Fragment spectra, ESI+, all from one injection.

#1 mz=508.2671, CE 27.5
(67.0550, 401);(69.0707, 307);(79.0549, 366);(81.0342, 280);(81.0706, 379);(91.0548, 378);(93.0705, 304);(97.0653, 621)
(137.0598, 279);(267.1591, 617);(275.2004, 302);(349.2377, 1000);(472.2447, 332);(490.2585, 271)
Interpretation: Candidate ion formulas, none certain: C28H39NNaO6+, score 0.21. Neutral losses: H2O to 490.2585. Low-mass fragments fit 97.0653 C6H9O+, 93.0705 C7H9+, 91.0548 C7H7+, 81.0706 C6H9+, 81.0342 C5H5O+, 79.0549 C6H7+.

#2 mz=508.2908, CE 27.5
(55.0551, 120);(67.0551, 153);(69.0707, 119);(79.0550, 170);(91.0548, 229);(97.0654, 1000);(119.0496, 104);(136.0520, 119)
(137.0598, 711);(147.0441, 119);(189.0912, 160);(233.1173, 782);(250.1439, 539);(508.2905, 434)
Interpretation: Ion formula probably C27H42NO8+.
Peak formulas, by exact mass: m/z 55.0551 C4H7+ | m/z 67.0551 C5H7+ | m/z 69.0707 C5H9+ | m/z 79.0550 C6H7+ | m/z 91.0548 C7H7+ | m/z 97.0654 C6H9O+ | m/z 119.0496 C8H7O+ | m/z 136.0520 C8H8O2+• | m/z 137.0598 C8H9O2+ | m/z 147.0441 C9H7O2+ | m/z 189.0912 C12H13O2+ | m/z 233.1173 C14H17O3+ | m/z 250.1439 C14H20NO3+ | m/z 508.2905 precursor

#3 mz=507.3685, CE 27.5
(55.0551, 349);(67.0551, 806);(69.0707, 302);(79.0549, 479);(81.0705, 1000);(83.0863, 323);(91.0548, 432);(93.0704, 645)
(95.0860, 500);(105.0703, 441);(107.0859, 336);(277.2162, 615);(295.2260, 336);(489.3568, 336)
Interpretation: Ion C30H51O6+, likely [M+H]+ of C30H50O6; structure open.
Peak formulas, by exact mass: m/z 55.0551 C4H7+ | m/z 67.0551 C5H7+ | m/z 69.0707 C5H9+ | m/z 79.0549 C6H7+ | m/z 81.0705 C6H9+ | m/z 83.0863 C6H11+ | m/z 91.0548 C7H7+ | m/z 93.0704 C7H9+ | m/z 95.0860 C7H11+ | m/z 105.0703 C8H9+ | m/z 107.0859 C8H11+ | m/z 277.2162 C18H29O2+

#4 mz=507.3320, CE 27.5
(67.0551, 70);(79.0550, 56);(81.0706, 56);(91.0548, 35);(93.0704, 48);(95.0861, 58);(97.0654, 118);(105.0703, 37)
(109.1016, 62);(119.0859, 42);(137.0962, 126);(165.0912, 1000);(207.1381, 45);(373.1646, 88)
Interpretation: Ion C29H47O7+, likely [M+H]+ of C29H46O7; structure open.
Peak formulas, by exact mass: m/z 67.0551 C5H7+ | m/z 79.0550 C6H7+ | m/z 81.0706 C6H9+ | m/z 93.0704 C7H9+ | m/z 95.0861 C7H11+ | m/z 97.0654 C6H9O+ | m/z 109.1016 C8H13+ | m/z 119.0859 C9H11+ | m/z 137.0962 C9H13O+ | m/z 165.0912 C10H13O2+ | m/z 207.1381 C13H19O2+

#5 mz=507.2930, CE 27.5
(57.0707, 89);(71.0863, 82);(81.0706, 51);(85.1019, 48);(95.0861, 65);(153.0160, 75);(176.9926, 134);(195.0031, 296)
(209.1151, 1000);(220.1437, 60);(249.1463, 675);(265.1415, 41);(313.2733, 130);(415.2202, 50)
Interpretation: Low-mass fragments fit 95.0861 C7H11+, 81.0706 C6H9+.

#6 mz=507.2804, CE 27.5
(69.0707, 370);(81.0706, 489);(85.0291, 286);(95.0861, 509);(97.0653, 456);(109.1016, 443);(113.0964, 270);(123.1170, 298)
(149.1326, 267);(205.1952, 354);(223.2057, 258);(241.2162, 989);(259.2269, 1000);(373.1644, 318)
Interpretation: Ion C24H43O11+, likely [M+H]+ of C24H42O11; structure open.
Peak formulas, by exact mass: m/z 69.0707 C5H9+ | m/z 81.0706 C6H9+ | m/z 85.0291 C4H5O2+ | m/z 95.0861 C7H11+ | m/z 97.0653 C6H9O+ | m/z 109.1016 C8H13+ | m/z 113.0964 C7H13O+ | m/z 123.1170 C9H15+ | m/z 149.1326 C11H17+ | m/z 205.1952 C15H25+ | m/z 223.2057 C15H27O+ | m/z 241.2162 C15H29O2+ | m/z 259.2269 C15H31O3+

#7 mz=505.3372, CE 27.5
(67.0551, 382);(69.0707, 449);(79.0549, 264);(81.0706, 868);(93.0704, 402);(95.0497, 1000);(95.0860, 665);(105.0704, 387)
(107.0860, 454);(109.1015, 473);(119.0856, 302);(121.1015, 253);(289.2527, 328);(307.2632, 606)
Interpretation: Candidate ion formulas, none certain: C26H49O9+, score 0.73. If right, neutral C26H48O9, [M+H]+. If C26H49O9+: fragment formulas: 307.2632 C20H35O2+, 121.1015 C9H13+, 119.0856 C9H11+, 109.1015 C8H13+, 107.0860 C8H11+, 105.0704 C8H9+, 95.0860 C7H11+, 95.0497 C6H7O+, 93.0704 C7H9+, 81.0706 C6H9+, 79.0549 C6H7+, 69.0707 C5H9+, 67.0551 C5H7+.

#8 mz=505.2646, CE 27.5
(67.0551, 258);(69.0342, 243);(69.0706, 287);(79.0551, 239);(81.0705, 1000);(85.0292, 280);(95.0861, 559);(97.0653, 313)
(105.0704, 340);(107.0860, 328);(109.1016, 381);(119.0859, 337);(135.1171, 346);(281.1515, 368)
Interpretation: Ion C24H41O11+, likely [M+H]+ of C24H40O11; structure open.
Peak formulas, by exact mass: m/z 67.0551 C5H7+ | m/z 69.0342 C4H5O+ | m/z 69.0706 C5H9+ | m/z 79.0551 C6H7+ | m/z 81.0705 C6H9+ | m/z 85.0292 C4H5O2+ | m/z 95.0861 C7H11+ | m/z 97.0653 C6H9O+ | m/z 105.0704 C8H9+ | m/z 107.0860 C8H11+ | m/z 109.1016 C8H13+ | m/z 119.0859 C9H11+ | m/z 135.1171 C10H15+

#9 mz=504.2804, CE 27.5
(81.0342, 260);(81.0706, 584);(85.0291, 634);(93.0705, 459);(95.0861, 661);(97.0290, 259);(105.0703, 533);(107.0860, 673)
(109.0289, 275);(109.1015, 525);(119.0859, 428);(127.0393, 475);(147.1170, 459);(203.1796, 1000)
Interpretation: Ion formula probably C24H42NO10+. The call may need more than this one scan.
Peak formulas, by exact mass: m/z 81.0342 C5H5O+ | m/z 81.0706 C6H9+ | m/z 85.0291 C4H5O2+ | m/z 93.0705 C7H9+ | m/z 95.0861 C7H11+ | m/z 97.0290 C5H5O2+ | m/z 105.0703 C8H9+ | m/z 107.0860 C8H11+ | m/z 109.0289 C6H5O2+ | m/z 109.1015 C8H13+ | m/z 119.0859 C9H11+ | m/z 127.0393 C6H7O3+ | m/z 147.1170 C11H15+ | m/z 203.1796 C15H23+

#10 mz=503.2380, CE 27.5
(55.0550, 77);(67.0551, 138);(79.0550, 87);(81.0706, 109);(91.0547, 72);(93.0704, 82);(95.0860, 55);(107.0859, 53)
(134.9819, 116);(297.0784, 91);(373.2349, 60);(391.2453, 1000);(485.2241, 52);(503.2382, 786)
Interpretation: Low-mass fragments fit 107.0859 C8H11+, 95.0860 C7H11+, 93.0704 C7H9+, 91.0547 C7H7+, 81.0706 C6H9+, 79.0550 C6H7+.

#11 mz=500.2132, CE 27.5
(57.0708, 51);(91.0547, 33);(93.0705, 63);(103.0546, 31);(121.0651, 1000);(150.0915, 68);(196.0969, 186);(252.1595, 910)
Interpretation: Ion formula probably C23H34NO11+. The call may need more than this one scan.
Peak formulas, by exact mass: m/z 57.0708 C4H9+ | m/z 93.0705 C7H9+ | m/z 121.0651 C8H9O+ | m/z 150.0915 C9H12NO+ | m/z 196.0969 C10H14NO3+ | m/z 252.1595 C14H22NO3+

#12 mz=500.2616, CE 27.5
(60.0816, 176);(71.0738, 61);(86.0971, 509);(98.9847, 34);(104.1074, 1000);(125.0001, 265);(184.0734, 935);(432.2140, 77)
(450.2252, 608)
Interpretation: A weak lead: LPC 13:1;O3, C21H42NO10P, [M+H]+.
Peak formulas, by exact mass: m/z 60.0816 C3H10N+ | m/z 86.0971 C5H12N+ | m/z 104.1074 C5H14NO+ | m/z 125.0001 C2H6O4P+ | m/z 184.0734 C5H15NO4P+ | m/z 450.2252 C20H37NO8P+ (loss of CH6O2)

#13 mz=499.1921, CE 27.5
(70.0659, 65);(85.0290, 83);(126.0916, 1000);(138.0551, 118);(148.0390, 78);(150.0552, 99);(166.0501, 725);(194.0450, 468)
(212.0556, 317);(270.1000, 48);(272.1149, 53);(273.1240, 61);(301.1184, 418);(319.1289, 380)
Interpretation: Candidate ion formulas, none certain: C22H31N2O11+, score 0.51. If right, neutral C22H30N2O11, [M+H]+. If C22H31N2O11+: fragment formulas: 319.1289 C16H19N2O5+, 301.1184 C16H17N2O4+, 273.1240 C15H17N2O3+, 212.0556 C9H10NO5+, 194.0450 C9H8NO4+, 166.0501 C8H8NO3+, 150.0552 C8H8NO2+, 148.0390 C8H6NO2+, 138.0551 C7H8NO2+, 126.0916 C7H12NO+, 85.0290 C4H5O2+, 70.0659 C4H8N+. Neutral losses: C6H12O6 to 319.1289.

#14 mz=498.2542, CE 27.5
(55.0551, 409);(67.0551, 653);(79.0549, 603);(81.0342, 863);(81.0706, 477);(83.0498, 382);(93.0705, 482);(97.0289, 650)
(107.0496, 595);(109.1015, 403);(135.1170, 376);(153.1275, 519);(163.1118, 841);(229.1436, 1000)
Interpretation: Ion C21H40NO12+, likely [M+NH4]+ of C21H36O12; structure open.
Peak formulas, by exact mass: m/z 55.0551 C4H7+ | m/z 67.0551 C5H7+ | m/z 79.0549 C6H7+ | m/z 81.0342 C5H5O+ | m/z 81.0706 C6H9+ | m/z 83.0498 C5H7O+ | m/z 93.0705 C7H9+ | m/z 97.0289 C5H5O2+ | m/z 107.0496 C7H7O+ | m/z 109.1015 C8H13+ | m/z 135.1170 C10H15+ | m/z 153.1275 C10H17O+ | m/z 163.1118 C11H15O+ | m/z 229.1436 C12H21O4+

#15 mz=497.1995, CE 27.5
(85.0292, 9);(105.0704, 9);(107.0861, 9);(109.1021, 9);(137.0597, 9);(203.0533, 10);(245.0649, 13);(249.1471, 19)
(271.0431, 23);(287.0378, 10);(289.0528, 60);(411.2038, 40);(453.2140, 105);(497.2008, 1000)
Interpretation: Ion C22H34NaO11+, likely [M+Na]+ of C22H34O11; structure open.

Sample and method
Source given for the study: Boehmeria nivea
Mass spectrometer: Q Exactive
Study: Reference metabolome of Boehmeria nivea, several tissues, redundant spectra removed
